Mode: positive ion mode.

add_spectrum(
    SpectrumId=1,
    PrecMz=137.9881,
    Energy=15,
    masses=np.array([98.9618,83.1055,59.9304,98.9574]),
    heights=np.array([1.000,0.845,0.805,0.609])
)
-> Reads as inorganic or metal-containing ion. A better scan would help confirm this. Estimated probability 0.78. It comes off at 3.5 min.

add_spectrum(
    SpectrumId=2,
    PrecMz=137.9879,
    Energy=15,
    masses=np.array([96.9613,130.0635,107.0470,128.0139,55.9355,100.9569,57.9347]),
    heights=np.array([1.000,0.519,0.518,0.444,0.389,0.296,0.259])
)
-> Reads as inorganic or metal-containing ion. A better scan would help confirm this. Estimated probability 0.78. It comes off at 3.6 min.

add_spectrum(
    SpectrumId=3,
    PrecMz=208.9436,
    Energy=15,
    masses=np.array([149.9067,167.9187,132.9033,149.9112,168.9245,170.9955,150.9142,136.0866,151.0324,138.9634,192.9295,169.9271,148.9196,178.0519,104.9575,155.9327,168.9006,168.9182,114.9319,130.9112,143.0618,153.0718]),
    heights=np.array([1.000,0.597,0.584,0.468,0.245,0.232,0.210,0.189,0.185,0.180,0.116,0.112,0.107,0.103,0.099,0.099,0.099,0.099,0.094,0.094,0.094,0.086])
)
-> Reads as inorganic or metal-containing ion. A better scan would help confirm this. Estimated probability 0.78. It comes off at 3.7 min.

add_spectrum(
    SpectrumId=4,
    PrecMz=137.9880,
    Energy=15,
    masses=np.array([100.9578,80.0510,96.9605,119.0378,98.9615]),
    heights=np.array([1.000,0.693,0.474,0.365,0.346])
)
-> Reads as inorganic or metal-containing ion. A better scan would help confirm this. Estimated probability 0.78. It comes off at 3.8 min.

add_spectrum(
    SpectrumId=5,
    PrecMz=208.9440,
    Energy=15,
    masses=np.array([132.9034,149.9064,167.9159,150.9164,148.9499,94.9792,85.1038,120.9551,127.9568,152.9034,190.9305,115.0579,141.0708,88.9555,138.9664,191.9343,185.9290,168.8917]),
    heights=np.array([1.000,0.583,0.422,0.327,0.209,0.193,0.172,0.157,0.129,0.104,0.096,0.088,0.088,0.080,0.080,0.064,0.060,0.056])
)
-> Reads as inorganic or metal-containing ion. Estimated probability 0.80. It comes off at 3.9 min.

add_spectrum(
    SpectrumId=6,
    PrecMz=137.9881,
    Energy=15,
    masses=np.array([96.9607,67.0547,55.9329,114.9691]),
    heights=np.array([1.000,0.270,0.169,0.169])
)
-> Reads as inorganic or metal-containing ion. A better scan would help confirm this. Estimated probability 0.78. It comes off at 4.0 min.

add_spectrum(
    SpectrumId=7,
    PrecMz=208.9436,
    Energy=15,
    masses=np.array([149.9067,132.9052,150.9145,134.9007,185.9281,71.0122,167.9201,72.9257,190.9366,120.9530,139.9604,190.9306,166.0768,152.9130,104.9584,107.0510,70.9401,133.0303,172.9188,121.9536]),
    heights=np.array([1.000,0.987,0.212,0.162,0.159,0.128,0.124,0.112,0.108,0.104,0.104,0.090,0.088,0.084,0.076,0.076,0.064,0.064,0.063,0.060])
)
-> Reads as inorganic or metal-containing ion. Estimated probability 0.80. It comes off at 4.0 min.

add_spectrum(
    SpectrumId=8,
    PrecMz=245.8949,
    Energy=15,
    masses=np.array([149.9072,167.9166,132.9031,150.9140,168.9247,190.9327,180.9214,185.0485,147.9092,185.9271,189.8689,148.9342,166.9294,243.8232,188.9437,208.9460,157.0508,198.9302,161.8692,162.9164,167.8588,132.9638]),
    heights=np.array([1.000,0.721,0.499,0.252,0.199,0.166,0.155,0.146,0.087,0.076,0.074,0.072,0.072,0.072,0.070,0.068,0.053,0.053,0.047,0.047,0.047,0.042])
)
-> Reads as inorganic or metal-containing ion. Estimated probability 0.80. It comes off at 4.0 min.

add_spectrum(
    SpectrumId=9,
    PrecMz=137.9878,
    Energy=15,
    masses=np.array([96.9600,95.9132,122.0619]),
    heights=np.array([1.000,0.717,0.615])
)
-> Reads as inorganic or metal-containing ion. A better scan would help confirm this. Estimated probability 0.78. It comes off at 4.1 min.

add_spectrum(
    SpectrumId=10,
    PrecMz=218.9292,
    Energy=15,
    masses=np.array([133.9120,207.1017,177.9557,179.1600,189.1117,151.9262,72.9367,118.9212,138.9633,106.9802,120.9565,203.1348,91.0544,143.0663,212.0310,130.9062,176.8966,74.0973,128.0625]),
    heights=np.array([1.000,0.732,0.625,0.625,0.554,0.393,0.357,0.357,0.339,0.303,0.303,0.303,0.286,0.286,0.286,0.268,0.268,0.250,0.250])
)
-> Losses from the precursor: HPO3 to 138.9633. It comes off at 4.2 min.

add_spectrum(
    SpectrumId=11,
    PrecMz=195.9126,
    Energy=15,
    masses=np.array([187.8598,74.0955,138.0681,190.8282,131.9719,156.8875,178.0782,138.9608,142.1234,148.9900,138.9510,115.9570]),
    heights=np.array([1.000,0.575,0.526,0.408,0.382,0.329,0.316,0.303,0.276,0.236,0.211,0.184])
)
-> Reads as inorganic or metal-containing ion. A better scan would help confirm this. Estimated probability 0.77. It comes off at 4.2 min.

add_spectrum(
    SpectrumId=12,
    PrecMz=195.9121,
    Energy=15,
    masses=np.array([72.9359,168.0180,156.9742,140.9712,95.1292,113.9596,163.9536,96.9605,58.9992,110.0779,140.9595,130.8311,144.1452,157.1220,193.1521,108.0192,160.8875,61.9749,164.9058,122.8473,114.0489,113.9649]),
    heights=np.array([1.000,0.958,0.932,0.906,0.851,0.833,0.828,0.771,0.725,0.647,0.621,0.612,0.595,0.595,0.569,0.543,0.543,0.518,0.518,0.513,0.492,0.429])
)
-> Reads as inorganic or metal-containing ion. A better scan would help confirm this. Estimated probability 0.78. It comes off at 4.3 min.

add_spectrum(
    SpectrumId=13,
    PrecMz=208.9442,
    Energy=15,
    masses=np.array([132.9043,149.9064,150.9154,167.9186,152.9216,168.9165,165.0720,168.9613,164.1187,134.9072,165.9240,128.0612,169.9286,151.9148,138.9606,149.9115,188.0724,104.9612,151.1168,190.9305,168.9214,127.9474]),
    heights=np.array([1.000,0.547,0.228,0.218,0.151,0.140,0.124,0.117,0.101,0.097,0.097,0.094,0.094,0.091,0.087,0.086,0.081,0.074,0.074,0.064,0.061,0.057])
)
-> Reads as inorganic or metal-containing ion. Estimated probability 0.80. It comes off at 4.3 min.

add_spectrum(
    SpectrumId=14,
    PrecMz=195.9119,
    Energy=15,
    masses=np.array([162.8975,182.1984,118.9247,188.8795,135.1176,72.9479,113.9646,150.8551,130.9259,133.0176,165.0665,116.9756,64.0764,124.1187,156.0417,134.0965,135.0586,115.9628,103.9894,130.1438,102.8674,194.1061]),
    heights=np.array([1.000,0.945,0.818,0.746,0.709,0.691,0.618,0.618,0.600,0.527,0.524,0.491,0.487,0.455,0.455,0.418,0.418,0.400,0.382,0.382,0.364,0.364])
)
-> Reads as inorganic or metal-containing ion. A better scan would help confirm this. Estimated probability 0.78. It comes off at 4.4 min.

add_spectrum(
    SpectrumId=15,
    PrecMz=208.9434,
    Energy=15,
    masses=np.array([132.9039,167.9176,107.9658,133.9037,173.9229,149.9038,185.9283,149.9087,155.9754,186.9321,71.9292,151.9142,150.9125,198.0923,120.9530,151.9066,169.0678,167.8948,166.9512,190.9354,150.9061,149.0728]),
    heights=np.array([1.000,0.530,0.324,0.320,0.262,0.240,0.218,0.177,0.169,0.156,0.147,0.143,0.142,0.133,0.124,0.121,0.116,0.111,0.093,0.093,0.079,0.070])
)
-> Reads as inorganic or metal-containing ion. A better scan would help confirm this. Estimated probability 0.78. It comes off at 4.5 min.

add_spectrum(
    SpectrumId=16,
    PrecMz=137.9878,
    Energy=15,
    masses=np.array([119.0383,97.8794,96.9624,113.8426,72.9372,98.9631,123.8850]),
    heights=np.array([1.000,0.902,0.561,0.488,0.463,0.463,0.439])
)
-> Reads as inorganic or metal-containing ion. A better scan would help confirm this. Estimated probability 0.78. It comes off at 4.5 min.

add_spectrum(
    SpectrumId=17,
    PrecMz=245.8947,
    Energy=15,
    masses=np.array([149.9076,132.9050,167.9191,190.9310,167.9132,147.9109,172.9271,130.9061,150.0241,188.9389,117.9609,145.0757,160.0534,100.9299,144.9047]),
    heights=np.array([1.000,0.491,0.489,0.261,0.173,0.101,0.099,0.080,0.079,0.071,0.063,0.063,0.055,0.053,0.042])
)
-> Reads as inorganic or metal-containing ion. Estimated probability 0.80. It comes off at 4.7 min.

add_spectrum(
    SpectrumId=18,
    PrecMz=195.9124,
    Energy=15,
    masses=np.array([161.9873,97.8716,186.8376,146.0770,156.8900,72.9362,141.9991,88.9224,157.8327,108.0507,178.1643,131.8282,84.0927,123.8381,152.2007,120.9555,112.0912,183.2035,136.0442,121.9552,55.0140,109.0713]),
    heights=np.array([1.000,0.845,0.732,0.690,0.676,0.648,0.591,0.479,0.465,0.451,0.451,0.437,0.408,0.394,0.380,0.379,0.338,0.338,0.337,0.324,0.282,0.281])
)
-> Reads as inorganic or metal-containing ion. A better scan would help confirm this. Estimated probability 0.76. It comes off at 4.7 min.

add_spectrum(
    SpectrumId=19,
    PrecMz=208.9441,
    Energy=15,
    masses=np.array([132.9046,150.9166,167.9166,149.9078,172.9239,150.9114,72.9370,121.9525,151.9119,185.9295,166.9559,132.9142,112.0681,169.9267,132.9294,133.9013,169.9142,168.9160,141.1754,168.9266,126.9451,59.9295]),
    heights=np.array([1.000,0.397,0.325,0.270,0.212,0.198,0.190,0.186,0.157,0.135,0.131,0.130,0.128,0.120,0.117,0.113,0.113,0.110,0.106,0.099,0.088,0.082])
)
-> Reads as inorganic or metal-containing ion. Estimated probability 0.80. It comes off at 4.7 min.

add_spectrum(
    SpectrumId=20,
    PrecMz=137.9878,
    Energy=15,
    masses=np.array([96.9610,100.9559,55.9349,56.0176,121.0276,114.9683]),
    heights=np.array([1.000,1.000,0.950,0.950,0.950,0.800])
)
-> Reads as inorganic or metal-containing ion. A better scan would help confirm this. Estimated probability 0.78. It comes off at 4.8 min.

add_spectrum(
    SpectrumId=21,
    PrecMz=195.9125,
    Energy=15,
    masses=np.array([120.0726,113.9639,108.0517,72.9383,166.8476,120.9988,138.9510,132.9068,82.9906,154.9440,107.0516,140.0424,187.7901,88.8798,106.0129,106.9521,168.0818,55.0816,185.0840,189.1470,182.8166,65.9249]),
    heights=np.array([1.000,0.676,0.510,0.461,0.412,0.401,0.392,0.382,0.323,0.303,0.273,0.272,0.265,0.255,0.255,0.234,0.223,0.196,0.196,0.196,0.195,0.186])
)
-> Reads as inorganic or metal-containing ion. A better scan would help confirm this. Estimated probability 0.78. It comes off at 4.8 min.

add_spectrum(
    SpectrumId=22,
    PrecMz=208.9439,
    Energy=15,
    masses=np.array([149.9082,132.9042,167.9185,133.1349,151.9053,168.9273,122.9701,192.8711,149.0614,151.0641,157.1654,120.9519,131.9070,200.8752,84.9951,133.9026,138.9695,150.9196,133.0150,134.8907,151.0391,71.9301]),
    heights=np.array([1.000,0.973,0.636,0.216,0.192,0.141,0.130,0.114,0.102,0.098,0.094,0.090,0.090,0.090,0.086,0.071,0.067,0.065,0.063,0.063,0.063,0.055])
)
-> Reads as inorganic or metal-containing ion. A better scan would help confirm this. Estimated probability 0.78. It comes off at 4.9 min.

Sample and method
Mass spectrometer: Waters SYNAPT G2-S
